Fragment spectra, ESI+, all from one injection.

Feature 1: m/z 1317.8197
70.064 : 0.070 C4H8N+; 90.054 : 0.058; 91.053 : 0.064 C7H7+; 101.068 : 0.056; 119.045 : 0.089 C3H7N2O3+; 129.100 : 0.075; 136.073 : 1.000; 137.077 : 0.101; 145.058 : 0.096; 159.085 : 0.085; 213.083 : 0.399; 226.114 : 0.090; 238.114 : 0.077; 257.120 : 0.061; 284.122 : 0.105; 302.131 : 0.134; 354.171 : 0.120; 941.433 : 0.056 C43H61N10O14+
Best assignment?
Ion C68H109N12O14+, likely [2M+H]+ of C34H54N6O7; structure open. This ion alone may not settle the call. Estimated probability 0.72. Eluted at 278 s.

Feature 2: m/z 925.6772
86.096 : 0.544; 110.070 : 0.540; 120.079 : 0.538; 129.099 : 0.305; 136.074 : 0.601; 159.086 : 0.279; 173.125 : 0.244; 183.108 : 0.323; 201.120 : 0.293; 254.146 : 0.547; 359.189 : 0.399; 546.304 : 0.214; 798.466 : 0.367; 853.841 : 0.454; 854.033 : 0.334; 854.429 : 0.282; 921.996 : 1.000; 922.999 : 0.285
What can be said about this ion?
By mass alone: 86.096 C5H12N+. Commonly read as 86.096 (leucine or isoleucine immonium), though other structures fit. No formula scored well. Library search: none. Eluted at 349 s.

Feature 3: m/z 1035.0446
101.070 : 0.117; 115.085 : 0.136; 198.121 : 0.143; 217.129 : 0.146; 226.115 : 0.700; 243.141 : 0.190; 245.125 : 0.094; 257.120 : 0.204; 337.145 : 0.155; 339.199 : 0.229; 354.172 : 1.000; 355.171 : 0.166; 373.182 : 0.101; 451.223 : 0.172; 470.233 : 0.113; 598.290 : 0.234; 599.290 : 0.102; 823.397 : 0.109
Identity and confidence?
By mass alone: 101.070 C4H9N2O+. No formula scored well. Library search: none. Eluted at 292 s.

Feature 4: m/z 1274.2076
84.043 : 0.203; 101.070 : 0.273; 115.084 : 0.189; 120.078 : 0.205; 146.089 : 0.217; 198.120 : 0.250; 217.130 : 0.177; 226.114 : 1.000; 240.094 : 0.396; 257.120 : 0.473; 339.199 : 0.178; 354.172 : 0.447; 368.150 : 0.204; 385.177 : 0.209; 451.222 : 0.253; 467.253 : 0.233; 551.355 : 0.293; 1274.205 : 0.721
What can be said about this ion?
By mass alone: 101.070 C4H9N2O+. No formula scored well. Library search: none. Eluted at 309 s.

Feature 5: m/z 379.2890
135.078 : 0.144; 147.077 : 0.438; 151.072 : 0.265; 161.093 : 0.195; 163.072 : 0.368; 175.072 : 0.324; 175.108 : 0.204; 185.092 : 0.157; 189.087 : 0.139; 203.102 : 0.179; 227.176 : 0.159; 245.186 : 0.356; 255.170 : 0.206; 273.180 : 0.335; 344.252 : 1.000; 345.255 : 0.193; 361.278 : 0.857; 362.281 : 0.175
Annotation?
Neutral losses: H2O to 361.278, H2O + NH3 to 344.252. No formula scored well. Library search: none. Eluted at 321 s.

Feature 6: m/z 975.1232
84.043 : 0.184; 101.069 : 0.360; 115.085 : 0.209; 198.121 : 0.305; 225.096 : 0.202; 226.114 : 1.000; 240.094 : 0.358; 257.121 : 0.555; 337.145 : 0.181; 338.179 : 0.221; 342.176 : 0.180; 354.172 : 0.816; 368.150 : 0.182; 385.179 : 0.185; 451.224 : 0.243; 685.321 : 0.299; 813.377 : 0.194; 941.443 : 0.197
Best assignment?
By mass alone: 115.085 C5H11N2O+. No formula scored well. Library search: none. Eluted at 281 s.

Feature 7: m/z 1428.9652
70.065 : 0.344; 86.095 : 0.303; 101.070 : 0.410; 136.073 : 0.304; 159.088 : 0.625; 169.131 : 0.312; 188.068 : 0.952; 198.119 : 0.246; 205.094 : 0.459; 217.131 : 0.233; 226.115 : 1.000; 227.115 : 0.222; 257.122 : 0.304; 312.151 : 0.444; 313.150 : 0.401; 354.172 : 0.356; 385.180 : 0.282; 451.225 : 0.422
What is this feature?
By mass alone: 101.070 C4H9N2O+, 86.095 C5H12N+, 70.065 C4H8N+. Commonly read as 86.095 (leucine or isoleucine immonium), 70.065 (proline immonium), though other structures fit. No formula scored well. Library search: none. Eluted at 294 s.

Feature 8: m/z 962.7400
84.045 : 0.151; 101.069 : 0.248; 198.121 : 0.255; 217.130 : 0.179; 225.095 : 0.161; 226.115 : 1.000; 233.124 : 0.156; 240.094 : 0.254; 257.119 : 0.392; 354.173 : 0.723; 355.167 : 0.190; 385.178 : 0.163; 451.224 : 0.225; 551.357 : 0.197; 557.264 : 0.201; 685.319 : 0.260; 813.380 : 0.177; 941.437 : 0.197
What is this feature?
By mass alone: 84.045 C4H6NO+. Commonly read as 84.045 (glutamate or glutamine fragment), though other structures fit. No formula scored well. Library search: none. Eluted at 279 s.

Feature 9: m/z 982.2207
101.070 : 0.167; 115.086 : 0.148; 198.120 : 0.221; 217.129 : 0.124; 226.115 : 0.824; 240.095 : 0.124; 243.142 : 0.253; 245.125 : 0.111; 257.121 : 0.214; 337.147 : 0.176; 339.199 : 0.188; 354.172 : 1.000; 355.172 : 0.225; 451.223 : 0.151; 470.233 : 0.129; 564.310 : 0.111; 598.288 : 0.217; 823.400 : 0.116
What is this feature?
By mass alone: 115.086 C5H11N2O+, 101.070 C4H9N2O+. No formula scored well. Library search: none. Eluted at 291 s.

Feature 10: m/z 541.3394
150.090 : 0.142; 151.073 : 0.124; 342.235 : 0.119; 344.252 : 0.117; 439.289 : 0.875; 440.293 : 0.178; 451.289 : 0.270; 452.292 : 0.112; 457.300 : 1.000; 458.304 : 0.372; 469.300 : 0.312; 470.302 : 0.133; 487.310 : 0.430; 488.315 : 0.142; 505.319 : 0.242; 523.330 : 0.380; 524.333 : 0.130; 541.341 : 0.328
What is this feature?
Neutral losses: H2O to 523.330, 2 H2O to 505.319. No formula scored well. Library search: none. Eluted at 315 s.

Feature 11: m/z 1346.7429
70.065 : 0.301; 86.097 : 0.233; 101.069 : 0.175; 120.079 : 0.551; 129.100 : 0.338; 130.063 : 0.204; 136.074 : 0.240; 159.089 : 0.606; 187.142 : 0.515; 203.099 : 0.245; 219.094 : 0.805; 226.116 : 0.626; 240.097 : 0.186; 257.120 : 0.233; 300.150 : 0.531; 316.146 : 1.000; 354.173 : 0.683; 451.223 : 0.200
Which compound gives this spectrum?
By mass alone: 86.097 C5H12N+, 70.065 C4H8N+. Commonly read as 86.097 (leucine or isoleucine immonium), 70.065 (proline immonium), though other structures fit. No formula scored well. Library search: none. Eluted at 286 s.

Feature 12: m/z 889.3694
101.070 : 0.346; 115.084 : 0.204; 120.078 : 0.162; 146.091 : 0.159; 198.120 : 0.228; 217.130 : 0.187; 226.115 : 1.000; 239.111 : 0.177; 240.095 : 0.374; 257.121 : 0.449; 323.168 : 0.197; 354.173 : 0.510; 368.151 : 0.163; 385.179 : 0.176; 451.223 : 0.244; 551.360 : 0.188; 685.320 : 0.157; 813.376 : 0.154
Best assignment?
By mass alone: 101.070 C4H9N2O+. No formula scored well. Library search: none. Eluted at 281 s.

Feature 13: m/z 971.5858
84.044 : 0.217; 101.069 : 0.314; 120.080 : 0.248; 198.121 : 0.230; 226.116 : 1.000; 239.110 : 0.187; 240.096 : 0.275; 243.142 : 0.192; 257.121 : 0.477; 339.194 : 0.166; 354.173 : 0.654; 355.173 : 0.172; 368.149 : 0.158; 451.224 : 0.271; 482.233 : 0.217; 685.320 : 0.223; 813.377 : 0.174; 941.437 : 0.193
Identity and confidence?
By mass alone: 120.080 C8H10N+, 84.044 C4H6NO+. Commonly read as 120.080 (phenylalanine immonium), 84.044 (glutamate or glutamine fragment), though other structures fit. No formula scored well. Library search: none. Eluted at 282 s.

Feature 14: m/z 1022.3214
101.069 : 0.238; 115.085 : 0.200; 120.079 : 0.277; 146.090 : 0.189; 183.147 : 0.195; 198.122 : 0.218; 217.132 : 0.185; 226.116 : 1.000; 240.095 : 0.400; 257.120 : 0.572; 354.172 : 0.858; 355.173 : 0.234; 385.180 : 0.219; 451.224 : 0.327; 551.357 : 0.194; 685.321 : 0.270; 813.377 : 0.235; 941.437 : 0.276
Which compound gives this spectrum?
By mass alone: 115.085 C5H11N2O+. No formula scored well. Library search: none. Eluted at 281 s.

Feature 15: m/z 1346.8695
70.065 : 0.197 C4H8N+; 86.095 : 0.257; 101.069 : 0.246; 120.078 : 0.437; 129.100 : 0.640; 136.072 : 0.250 C3H10N3O3+; 159.089 : 0.585; 187.141 : 0.592; 198.123 : 0.170 C9H16N3O2+; 203.100 : 0.333; 219.094 : 0.898; 226.116 : 0.749; 240.097 : 0.175 C10H14N3O4+; 257.122 : 0.200; 300.150 : 0.458; 316.148 : 1.000; 354.174 : 0.669; 451.230 : 0.181
Which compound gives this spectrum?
Ion C66H116N13O16+, likely [2M+NH4]+ of C33H56N6O8; structure open. This ion alone may not settle the call. Estimated probability 0.80. Eluted at 287 s.

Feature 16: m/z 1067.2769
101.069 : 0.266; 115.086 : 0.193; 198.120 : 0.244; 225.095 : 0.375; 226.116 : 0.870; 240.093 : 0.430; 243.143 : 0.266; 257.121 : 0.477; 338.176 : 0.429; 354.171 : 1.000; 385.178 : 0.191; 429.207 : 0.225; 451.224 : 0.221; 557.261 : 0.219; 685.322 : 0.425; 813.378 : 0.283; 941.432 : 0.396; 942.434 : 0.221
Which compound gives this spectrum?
By mass alone: 115.086 C5H11N2O+. No formula scored well. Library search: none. Eluted at 279 s.

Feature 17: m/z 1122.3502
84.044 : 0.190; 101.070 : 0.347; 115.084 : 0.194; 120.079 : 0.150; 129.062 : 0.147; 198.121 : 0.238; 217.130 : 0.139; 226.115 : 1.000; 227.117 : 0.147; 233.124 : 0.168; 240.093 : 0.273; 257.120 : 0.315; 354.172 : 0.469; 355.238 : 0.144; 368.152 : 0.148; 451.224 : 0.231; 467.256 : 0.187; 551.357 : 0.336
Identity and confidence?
By mass alone: 101.070 C4H9N2O+, 84.044 C4H6NO+. Commonly read as 84.044 (glutamate or glutamine fragment), though other structures fit. No formula scored well. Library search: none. Eluted at 309 s.

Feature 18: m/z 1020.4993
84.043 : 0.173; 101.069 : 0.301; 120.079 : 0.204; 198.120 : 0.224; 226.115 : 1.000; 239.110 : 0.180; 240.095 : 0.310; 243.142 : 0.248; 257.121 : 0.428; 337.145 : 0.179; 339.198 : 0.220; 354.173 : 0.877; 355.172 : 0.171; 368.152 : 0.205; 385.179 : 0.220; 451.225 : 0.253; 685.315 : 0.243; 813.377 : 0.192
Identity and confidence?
No formula scored well. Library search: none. Eluted at 283 s.

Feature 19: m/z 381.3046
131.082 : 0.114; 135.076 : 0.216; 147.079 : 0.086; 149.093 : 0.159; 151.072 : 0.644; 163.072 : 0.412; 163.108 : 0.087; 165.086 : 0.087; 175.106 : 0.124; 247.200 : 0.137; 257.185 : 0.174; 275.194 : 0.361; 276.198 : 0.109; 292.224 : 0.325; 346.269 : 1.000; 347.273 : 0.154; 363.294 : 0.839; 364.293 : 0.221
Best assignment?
Neutral losses: H2O to 363.294, H2O + NH3 to 346.269. No formula scored well. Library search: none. Eluted at 339 s.

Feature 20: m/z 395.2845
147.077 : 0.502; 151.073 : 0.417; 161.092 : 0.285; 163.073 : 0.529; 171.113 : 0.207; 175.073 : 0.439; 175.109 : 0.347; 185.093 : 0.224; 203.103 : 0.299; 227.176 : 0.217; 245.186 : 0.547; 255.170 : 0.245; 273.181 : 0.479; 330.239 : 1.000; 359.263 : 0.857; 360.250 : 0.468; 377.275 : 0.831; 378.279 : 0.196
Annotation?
Neutral losses: H2O to 377.275, 2 H2O to 359.263. No formula scored well. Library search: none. Eluted at 315 s.

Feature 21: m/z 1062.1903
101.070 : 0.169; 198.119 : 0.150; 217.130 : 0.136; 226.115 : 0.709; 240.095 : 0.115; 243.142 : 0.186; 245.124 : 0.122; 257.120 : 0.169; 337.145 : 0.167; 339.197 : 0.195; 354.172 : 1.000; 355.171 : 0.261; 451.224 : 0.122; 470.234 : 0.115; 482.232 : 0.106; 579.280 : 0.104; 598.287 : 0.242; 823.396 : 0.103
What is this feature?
By mass alone: 101.070 C4H9N2O+. No formula scored well. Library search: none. Eluted at 292 s.

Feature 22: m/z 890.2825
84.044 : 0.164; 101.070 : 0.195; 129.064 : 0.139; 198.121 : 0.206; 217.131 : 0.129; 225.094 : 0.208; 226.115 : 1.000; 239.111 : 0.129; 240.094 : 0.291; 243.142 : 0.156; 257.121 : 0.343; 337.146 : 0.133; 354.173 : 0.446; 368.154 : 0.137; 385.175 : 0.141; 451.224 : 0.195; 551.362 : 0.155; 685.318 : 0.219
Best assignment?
By mass alone: 101.070 C4H9N2O+, 84.044 C4H6NO+. Commonly read as 84.044 (glutamate or glutamine fragment), though other structures fit. No formula scored well. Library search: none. Eluted at 279 s.

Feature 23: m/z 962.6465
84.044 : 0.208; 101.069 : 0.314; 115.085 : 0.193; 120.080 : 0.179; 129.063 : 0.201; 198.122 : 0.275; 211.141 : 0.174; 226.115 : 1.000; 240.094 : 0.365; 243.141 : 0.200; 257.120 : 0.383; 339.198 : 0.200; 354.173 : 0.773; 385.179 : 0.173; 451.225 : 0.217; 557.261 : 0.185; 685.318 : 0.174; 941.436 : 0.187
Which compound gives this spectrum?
By mass alone: 84.044 C4H6NO+. Commonly read as 84.044 (glutamate or glutamine fragment), though other structures fit. No formula scored well. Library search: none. Eluted at 280 s.

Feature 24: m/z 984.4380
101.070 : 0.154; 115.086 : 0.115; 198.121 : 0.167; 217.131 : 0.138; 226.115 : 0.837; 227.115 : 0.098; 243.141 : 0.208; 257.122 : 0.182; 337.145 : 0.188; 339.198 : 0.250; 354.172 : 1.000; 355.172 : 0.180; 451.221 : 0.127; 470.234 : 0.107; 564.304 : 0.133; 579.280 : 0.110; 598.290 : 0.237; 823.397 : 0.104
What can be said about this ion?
By mass alone: 115.086 C5H11N2O+, 101.070 C4H9N2O+. No formula scored well. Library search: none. Eluted at 293 s.

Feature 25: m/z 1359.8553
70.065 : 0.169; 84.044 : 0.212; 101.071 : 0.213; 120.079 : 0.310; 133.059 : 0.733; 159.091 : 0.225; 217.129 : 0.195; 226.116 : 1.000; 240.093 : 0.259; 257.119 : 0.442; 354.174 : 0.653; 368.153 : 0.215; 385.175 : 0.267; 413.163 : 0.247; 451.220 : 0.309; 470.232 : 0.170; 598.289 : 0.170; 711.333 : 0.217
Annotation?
By mass alone: 159.091 C10H11N2+, 101.071 C4H9N2O+, 84.044 C4H6NO+, 70.065 C4H8N+. Commonly read as 159.091 (tryptophan immonium), 84.044 (glutamate or glutamine fragment), 70.065 (proline immonium), though other structures fit. No formula scored well. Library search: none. Eluted at 294 s.

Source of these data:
Source given for the study: food metagenome
Instrument: maXis
Material: food and beverage
Extract: ethanol
Method: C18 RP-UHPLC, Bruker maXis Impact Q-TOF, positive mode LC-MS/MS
Study: Global Foodomics dataset 3500
Tags: food
